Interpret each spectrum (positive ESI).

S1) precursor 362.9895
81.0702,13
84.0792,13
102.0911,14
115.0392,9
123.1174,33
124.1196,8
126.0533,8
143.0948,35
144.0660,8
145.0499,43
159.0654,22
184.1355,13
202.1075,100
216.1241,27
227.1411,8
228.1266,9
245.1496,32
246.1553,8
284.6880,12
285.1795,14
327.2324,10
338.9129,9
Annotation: By mass alone: 145.0499 C6H9O4+, 144.0660 C6H10NO3+, 123.1174 C9H15+, 115.0392 C5H7O3+, 81.0702 C6H9+. No confident formula. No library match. Retention time: 189 s.

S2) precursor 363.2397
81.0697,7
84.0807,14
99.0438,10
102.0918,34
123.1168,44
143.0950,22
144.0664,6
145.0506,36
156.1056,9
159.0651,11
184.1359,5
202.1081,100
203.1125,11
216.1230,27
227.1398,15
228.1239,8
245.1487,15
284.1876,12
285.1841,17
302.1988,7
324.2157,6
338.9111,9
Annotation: By mass alone: 144.0664 C6H10NO3+, 123.1168 C9H15+, 102.0918 C5H12NO+, 84.0807 C5H10N+, 81.0697 C6H9+. No confident formula. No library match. Retention time: 191 s.

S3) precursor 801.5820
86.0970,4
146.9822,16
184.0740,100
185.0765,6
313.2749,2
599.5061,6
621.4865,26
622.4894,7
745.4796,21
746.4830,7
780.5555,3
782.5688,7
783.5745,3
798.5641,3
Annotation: Likely the lipid PC 36:3;O (C44H82NO9P, [M+H]+). The selected precursor is its M+1 isotope peak. Estimated probability 0.78. Retention time: 548 s.

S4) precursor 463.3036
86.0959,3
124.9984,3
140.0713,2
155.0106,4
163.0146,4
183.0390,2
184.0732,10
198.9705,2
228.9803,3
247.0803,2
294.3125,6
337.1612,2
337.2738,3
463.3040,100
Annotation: By mass alone: 140.0713 C7H10NO2+, 86.0959 C5H12N+. No confident formula. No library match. Retention time: 427 s.

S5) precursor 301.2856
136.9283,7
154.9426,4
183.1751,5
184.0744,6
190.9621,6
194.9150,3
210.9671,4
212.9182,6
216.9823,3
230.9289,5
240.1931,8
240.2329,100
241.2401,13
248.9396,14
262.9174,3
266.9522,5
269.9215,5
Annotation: Best ion formula, uncertain: C17H37N2O2+. The call may need more than this one scan. Estimated probability 0.54. Retention time: 316 s.
Peaks: 240.2329 = C15H30NO+; 183.1751 = C12H23O+
Chance of each structure for C17H36N2O2 [M+H]+: lauramidopropyl dimethylamine oxide, CCCCCCCCCCCC(=O)NCCC[N+](C)(C)[O-] (0.13); other (0.87)

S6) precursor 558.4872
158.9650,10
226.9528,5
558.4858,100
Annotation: Composition C34H65NNaO3+; not identified further. Another ion of the same compound would help confirm this. Retention time: 621 s.

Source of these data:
Species: Mus musculus
Acquired on: impact
Preparation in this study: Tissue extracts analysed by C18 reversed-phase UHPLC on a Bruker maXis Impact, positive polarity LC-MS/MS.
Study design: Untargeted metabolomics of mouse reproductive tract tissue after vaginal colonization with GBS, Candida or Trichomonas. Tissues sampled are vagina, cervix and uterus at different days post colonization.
Run details: method: C18 RP-UHPLC positive maXis Impact; material: uterus
Keywords: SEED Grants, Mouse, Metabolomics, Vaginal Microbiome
